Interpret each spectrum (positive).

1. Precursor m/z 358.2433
59.0499 : 100 C3H7O+,
86.0968 : 5,
87.0444 : 5 C4H7O2+,
89.0602 : 70 C4H9O2+,
103.0757 : 77 C5H11O2+ from *CCOCCOC,
133.0859 : 39 C6H13O3+,
147.1014 : 35 C7H15O3+ from *CCOCCOCCOC,
177.1120 : 11 C8H17O4+ (loss of C7H19NO4),
341.2166 : 20 C15H33O8+ (loss of NH3)
Assignment: [M+NH4]+ of C15H32O8, probably COCCOCCOCCOCCOCCOCCOCCO. Likely class: Organooxygen compounds. Estimated probability 0.79. CE 27.5.
Candidates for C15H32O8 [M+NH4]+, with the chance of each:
COCCOCCOCCOCCOCCOCCOCCO, p=0.79
other, p=0.21

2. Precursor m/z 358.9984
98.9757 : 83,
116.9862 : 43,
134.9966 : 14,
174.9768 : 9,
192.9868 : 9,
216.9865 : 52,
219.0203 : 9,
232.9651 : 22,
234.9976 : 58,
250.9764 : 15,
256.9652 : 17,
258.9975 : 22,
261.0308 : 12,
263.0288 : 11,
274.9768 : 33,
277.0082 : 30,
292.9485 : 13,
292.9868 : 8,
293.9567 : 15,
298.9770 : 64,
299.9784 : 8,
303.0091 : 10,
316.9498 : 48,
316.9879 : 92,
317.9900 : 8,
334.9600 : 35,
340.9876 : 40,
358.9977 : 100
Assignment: Reads as inorganic or metal-containing ion. Estimated probability 0.80. CE 27.5.

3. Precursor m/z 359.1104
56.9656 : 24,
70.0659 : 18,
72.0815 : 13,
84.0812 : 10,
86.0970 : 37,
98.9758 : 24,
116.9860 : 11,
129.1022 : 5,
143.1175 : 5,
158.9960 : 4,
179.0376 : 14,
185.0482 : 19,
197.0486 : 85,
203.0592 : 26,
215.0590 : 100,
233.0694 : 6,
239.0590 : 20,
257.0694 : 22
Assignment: Low-mass fragments fit 86.0970 C5H12N+, 84.0812 C5H10N+. Commonly read as 86.0970 (leucine or isoleucine immonium), though other structures fit. CE 27.5.

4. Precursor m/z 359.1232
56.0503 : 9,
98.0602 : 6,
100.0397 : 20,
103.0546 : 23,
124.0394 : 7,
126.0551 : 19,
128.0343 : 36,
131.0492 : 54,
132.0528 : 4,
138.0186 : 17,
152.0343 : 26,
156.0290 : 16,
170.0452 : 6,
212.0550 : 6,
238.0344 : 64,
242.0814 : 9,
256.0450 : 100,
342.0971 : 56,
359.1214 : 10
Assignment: Mass differences fit NH3 to 342.0971. Low-mass fragments fit 170.0452 C7H8NO4+, 128.0343 C5H6NO3+, 126.0551 C6H8NO2+, 124.0394 C6H6NO2+, 103.0546 C8H7+, 100.0397 C4H6NO2+, 98.0602 C5H8NO+. CE 27.5.

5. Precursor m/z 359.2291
55.0550 : 6 C4H7+,
70.0658 : 7 C4H8N+,
72.0815 : 72 C4H10N+,
83.0610 : 48 C4H7N2+,
84.0450 : 49 C4H6NO+,
84.0814 : 7 C5H10N+,
86.0970 : 100 C5H12N+,
87.0446 : 12 C4H7O2+,
101.0713 : 10 C4H9N2O+,
118.0864 : 18 C5H12NO2+,
129.0660 : 10 C5H9N2O2+,
132.1019 : 35 C6H14NO2+,
138.0912 : 17 C8H12NO+,
147.0442 : 4 C9H7O2+,
155.1183 : 6 C8H15N2O+,
182.1288 : 36 C9H16N3O+ (loss of C7H15NO4),
183.1128 : 28 C9H15N2O2+ (loss of C7H16N2O3),
196.1443 : 15 C10H18N3O+ (loss of C6H13NO4),
197.1287 : 11 C10H17N2O2+ (loss of C6H14N2O3),
200.1393 : 15 C9H18N3O2+ (loss of C7H13NO3),
210.1236 : 12 C10H16N3O2+ (loss of C6H15NO3),
214.1559 : 5 C10H20N3O2+ (loss of C6H11NO3),
224.1399 : 6 C11H18N3O2+ (loss of C5H13NO3),
228.1340 : 9 C10H18N3O3+ (loss of C6H13NO2),
271.0609 : 8,
301.1259 : 5,
341.2180 : 29 C16H29N4O4+ (loss of H2O),
359.2340 : 10
Assignment: Tentatively Gln-Val-Leu, CC(C)CC(NC(=O)C(NC(=O)C(N)CCC(N)=O)C(C)C)C(=O)O or a related isomer (C16H30N4O5, [M+H]+). Estimated probability 0.52. CE 27.5.
Candidates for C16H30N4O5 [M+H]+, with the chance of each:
Gln-Val-Leu, CC(C)CC(NC(=O)C(NC(=O)C(N)CCC(N)=O)C(C)C)C(=O)O, p=0.26
Gln-Val-Ile, CCC(C)C(NC(=O)C(NC(=O)C(N)CCC(N)=O)C(C)C)C(=O)O, p=0.07
other, p=0.67

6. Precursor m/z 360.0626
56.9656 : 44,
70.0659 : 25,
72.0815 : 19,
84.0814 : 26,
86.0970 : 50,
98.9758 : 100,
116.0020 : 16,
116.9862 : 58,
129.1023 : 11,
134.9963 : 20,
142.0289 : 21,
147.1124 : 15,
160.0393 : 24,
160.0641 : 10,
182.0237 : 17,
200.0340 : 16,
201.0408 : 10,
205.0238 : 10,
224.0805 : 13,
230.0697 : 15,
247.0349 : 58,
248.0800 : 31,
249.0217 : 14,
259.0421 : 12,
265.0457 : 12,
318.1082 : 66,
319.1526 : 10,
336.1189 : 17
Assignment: Low-mass fragments fit 147.1124 C6H15N2O2+, 129.1023 C6H13N2O+, 86.0970 C5H12N+, 84.0814 C5H10N+, 72.0815 C4H10N+. Commonly read as 86.0970 (leucine or isoleucine immonium), 84.0814 (lysine or pipecolate immonium), though other structures fit. CE 27.5.

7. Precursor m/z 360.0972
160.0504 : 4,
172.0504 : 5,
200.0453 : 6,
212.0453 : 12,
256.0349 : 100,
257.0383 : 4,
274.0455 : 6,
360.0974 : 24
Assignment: No annotation. CE 27.5.

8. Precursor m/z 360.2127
69.0706 : 7 C5H9+,
74.0608 : 10 C3H8NO+,
86.0970 : 100 C5H12N+,
98.9757 : 4,
126.0550 : 4 C6H8NO2+,
217.1545 : 7 C10H21N2O3+ (loss of C6H9NO3),
239.1391 : 8 C12H19N2O3+ (loss of C4H11NO3)
Assignment: C16H30N3O6+; most likely C16H29N3O6 as [M+H]+. No structure assigned. Estimated probability 0.89. CE 27.5.
Candidates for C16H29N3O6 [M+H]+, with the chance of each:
Leu-Asp-Ile, CCC(C)C(NC(=O)C(CC(=O)O)NC(=O)C(N)CC(C)C)C(=O)O, p=0.35
Leu-Ile-Asp, CCC(C)C(NC(=O)C(N)CC(C)C)C(=O)NC(CC(=O)O)C(=O)O, p=0.12
Ile-Asp-Ile, CCC(C)C(N)C(=O)NC(CC(=O)O)C(=O)NC(C(=O)O)C(C)CC, p=0.07
Ile-Ile-Asp, CCC(C)C(N)C(=O)NC(C(=O)NC(CC(=O)O)C(=O)O)C(C)CC, p=0.06
Leu-Leu-Asp, CC(C)CC(N)C(=O)NC(CC(C)C)C(=O)NC(CC(=O)O)C(=O)O, p=0.05
other, p=0.35

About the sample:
Study organism: Scutellaria barbata
Mass spectrometer: Q Exactive
Title: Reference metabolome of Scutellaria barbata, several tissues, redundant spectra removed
